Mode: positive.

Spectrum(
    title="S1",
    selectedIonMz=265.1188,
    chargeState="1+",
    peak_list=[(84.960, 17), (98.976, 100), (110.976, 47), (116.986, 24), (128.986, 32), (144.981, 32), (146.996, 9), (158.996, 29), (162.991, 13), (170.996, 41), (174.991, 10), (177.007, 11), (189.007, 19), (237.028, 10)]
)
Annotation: Probably not a sample metabolite as such: calcium adduct ion, CaC7H21N4O4+. Confidence 0.87. tR 16 s.

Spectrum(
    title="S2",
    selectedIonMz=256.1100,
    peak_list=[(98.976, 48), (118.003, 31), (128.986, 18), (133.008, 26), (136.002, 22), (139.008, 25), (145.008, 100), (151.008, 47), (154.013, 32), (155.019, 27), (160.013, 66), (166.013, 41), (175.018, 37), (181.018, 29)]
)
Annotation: Reads as inorganic or metal-containing ion. A better scan would help confirm this. Confidence 0.78. tR 17 s.

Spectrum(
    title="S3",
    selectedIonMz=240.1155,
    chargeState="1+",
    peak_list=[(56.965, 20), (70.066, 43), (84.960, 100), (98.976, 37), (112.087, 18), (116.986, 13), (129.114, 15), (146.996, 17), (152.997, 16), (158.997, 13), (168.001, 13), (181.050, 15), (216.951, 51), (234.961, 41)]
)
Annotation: Probably not a sample metabolite as such: calcium adduct ion, CaC10H20N2O2+. Confidence 0.56. tR 16 s.

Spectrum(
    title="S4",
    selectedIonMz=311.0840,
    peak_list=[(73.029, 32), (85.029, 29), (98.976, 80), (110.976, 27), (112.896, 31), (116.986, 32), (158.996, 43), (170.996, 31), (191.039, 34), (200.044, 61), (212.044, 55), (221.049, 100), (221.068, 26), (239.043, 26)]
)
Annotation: Probably not a sample metabolite as such: calcium adduct ion, CaC10H23O6S+. Confidence 0.53. tR 17 s.

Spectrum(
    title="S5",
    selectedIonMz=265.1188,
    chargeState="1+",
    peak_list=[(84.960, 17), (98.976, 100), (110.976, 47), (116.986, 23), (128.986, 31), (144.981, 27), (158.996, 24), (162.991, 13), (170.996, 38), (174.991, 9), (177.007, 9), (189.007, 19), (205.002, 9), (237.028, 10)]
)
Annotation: Probably not a sample metabolite as such: calcium adduct ion, CaC7H21N4O4+. Confidence 0.87. tR 17 s.

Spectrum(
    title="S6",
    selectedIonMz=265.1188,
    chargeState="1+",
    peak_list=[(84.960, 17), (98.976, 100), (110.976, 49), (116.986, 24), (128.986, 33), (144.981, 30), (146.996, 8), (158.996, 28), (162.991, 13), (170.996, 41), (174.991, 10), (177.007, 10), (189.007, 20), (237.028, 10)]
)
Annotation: Probably not a sample metabolite as such: calcium adduct ion, CaC7H21N4O4+. Confidence 0.87. tR 16 s.

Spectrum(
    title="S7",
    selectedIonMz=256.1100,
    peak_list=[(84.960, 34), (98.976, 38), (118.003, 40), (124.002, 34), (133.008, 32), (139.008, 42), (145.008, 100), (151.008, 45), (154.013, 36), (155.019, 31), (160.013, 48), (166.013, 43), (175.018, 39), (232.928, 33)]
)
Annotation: Reads as inorganic or metal-containing ion. A better scan would help confirm this. Confidence 0.78. tR 16 s.

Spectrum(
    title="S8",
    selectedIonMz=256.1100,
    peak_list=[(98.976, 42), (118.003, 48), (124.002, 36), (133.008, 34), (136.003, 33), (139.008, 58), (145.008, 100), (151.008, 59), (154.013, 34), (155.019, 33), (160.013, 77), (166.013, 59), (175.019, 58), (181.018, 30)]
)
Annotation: Reads as inorganic or metal-containing ion. A better scan would help confirm this. Confidence 0.78. tR 17 s.

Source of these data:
Acquired on: Q Exactive Plus
Study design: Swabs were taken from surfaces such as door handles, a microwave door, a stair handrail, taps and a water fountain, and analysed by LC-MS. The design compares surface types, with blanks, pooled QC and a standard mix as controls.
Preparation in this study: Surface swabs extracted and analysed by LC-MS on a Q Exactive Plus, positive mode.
Run type: pooled QC
Method: positive mode, Q Exactive Plus
Project: 06242021-swab-project- -run-by
